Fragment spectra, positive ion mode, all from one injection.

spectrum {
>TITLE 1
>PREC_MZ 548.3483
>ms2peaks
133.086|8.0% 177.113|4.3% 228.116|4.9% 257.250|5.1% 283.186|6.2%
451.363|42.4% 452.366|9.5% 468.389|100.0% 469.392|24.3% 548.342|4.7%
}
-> Best ion formula, uncertain: C24H54NO10S+. RT 6.3 min.

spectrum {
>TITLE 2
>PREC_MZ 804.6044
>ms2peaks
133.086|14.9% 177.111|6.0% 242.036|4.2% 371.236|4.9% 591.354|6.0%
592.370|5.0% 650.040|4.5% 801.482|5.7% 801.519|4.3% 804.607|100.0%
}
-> No confident formula. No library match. RT 7.1 min.

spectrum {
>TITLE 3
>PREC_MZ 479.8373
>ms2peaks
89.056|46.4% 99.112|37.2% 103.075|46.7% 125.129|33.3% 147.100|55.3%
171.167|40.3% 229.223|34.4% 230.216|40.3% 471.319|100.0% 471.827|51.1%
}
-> No confident formula. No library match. RT 7.2 min.

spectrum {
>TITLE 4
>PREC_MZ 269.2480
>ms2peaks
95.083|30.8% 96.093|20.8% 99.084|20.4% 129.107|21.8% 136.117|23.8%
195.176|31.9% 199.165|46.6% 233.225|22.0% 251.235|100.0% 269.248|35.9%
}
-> Tentatively the lipid FA 17:1 (C17H32O2, [M+H]+). Much of the strong signal is not assigned to this ion. RT 7.5 min.

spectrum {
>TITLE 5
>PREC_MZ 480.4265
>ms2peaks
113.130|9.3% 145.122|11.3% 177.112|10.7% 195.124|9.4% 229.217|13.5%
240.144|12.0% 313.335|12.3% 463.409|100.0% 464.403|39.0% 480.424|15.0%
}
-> Composition C26H58NO6+; not identified further. A better scan would help confirm this. RT 8.0 min.

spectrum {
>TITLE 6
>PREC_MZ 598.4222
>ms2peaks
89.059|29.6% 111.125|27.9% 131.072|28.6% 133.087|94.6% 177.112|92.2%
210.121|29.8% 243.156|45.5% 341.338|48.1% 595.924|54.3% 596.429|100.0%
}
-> By mass alone: 89.059 C4H9O2+. No confident formula. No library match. RT 8.3 min.

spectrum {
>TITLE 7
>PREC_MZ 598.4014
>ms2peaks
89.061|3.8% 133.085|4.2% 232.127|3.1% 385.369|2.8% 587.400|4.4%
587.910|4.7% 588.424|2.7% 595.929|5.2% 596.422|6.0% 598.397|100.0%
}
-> By mass alone: 89.061 C4H9O2+. No confident formula. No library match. RT 8.3 min.

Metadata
Species: Homo sapiens
Instrument: maXis
Preparation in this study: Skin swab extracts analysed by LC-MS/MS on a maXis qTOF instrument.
Material: skin swab extract
Title: skin swabs
MassIVE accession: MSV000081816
